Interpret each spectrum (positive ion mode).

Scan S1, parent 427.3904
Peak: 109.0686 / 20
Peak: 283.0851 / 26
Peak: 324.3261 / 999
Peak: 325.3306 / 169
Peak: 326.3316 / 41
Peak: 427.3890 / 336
[M+H]+ of C25H50N2O3; a weak lead is carboxymethyl-dimethyl-[3-(octadecanoylamino)propyl]azanium, CCCCCCCCCCCCCCCCCC(=O)NCCC[N+](C)(C)CC(=O)[O-] or something close to it. A better scan would help confirm this. Estimated probability 0.55. Retention time: 6.4 min.
Possible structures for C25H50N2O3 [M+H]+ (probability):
carboxymethyl-dimethyl-[3-(octadecanoylamino)propyl]azanium, CCCCCCCCCCCCCCCCCC(=O)NCCC[N+](C)(C)CC(=O)[O-]: 0.55
CC(C)CCCCCCCCCCCCCCC(=O)NCCC[N+](C)(C)CC(=O)[O-]: 0.04
none of these: 0.41

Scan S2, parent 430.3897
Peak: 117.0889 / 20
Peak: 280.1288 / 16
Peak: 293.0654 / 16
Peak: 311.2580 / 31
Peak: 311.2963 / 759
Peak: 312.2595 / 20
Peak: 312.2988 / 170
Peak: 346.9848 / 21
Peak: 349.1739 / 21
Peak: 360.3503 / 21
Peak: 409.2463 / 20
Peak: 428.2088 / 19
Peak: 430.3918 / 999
Best ion formula, uncertain: C25H52NO4+. Estimated probability 0.70. Retention time: 6.5 min.

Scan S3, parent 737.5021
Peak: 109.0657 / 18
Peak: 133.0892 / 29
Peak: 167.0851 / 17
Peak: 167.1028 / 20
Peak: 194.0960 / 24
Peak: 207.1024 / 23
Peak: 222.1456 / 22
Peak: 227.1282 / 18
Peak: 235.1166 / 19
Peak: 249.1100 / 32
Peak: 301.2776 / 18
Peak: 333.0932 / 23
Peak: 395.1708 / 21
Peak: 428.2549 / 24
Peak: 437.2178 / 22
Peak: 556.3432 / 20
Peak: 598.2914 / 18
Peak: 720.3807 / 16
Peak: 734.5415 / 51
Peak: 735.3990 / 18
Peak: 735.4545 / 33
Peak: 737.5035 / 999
Best ion formula, uncertain: C36H74NaO13+. Another ion of the same compound would help confirm this. Retention time: 6.5 min.

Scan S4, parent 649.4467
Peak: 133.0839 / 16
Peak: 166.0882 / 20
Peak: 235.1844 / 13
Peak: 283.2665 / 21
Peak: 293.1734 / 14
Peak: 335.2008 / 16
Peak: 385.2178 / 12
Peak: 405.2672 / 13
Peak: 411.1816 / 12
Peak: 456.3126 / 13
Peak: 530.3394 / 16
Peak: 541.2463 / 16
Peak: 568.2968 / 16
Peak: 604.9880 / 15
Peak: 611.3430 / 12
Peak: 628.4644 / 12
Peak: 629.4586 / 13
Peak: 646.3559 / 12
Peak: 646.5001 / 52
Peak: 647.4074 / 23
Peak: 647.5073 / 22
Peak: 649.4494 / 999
Best ion formula, uncertain: C32H66NaO11+. Another ion of the same compound would help confirm this. Retention time: 6.5 min.

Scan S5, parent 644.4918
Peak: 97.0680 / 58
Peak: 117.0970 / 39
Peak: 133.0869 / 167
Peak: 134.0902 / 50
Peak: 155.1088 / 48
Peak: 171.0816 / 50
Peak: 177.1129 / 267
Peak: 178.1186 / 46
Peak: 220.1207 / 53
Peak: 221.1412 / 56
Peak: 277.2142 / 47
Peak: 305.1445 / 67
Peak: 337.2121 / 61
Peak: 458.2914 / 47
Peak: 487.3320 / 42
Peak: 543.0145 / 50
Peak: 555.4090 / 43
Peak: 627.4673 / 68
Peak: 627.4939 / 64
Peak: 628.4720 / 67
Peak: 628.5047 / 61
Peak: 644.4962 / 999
Peaks explained: 627.4673 C32H67O11+, 177.1129 C8H17O4+, 133.0869 C6H13O3+. Best ion formula, uncertain: C32H70NO11+. Retention time: 6.5 min.

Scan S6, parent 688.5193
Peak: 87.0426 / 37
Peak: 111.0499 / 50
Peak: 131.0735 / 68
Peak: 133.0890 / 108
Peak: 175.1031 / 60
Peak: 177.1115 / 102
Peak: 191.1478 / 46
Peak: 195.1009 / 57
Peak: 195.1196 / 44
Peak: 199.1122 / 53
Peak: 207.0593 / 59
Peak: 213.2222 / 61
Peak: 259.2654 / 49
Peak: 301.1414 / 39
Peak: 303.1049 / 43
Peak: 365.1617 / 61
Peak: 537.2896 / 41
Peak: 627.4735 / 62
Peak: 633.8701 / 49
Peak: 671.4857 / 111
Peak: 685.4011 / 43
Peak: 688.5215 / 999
Main product ions: 301.1414 C18H21O4+, 213.2222 C14H29O+, 199.1122 C14H15O+, 195.1009 C11H15O3+, 177.1115 C8H17O4+. Best ion formula, uncertain: C34H74NO12+. Retention time: 6.6 min.

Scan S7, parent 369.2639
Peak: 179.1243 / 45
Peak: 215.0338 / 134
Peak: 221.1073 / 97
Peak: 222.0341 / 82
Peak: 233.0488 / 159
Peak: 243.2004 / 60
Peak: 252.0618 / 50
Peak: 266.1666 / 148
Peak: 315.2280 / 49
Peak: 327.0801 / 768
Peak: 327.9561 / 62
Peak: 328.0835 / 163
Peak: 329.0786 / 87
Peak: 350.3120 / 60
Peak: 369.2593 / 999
Best ion formula, uncertain: C19H38NaO5+. Another ion of the same compound would help confirm this. Retention time: 6.6 min.

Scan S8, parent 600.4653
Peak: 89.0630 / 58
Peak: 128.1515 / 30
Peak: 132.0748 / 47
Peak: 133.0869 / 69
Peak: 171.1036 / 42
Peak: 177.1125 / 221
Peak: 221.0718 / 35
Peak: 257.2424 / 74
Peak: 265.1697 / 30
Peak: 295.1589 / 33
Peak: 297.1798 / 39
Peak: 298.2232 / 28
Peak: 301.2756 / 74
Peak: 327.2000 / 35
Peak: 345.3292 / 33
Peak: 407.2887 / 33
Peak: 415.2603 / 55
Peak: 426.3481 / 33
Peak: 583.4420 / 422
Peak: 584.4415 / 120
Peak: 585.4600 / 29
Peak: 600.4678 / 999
Peaks explained: 583.4420 C30H63O10+, 327.2000 C14H31O8+, 177.1125 C8H17O4+, 133.0869 C6H13O3+. [M+NH4]+ of C30H62O10; a weak lead is Polidocanol, CCCCCCCCCCCCOCCOCCOCCOCCOCCOCCOCCOCCOCCO or something close to it. Likely class: Organooxygen compounds. Estimated probability 0.58. Retention time: 6.6 min.
Possible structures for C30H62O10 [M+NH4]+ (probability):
Polidocanol, CCCCCCCCCCCCOCCOCCOCCOCCOCCOCCOCCOCCOCCO: 0.58
none of these: 0.42

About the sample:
Organism or sample type: Homo sapiens
Acquired on: maXis
Preparation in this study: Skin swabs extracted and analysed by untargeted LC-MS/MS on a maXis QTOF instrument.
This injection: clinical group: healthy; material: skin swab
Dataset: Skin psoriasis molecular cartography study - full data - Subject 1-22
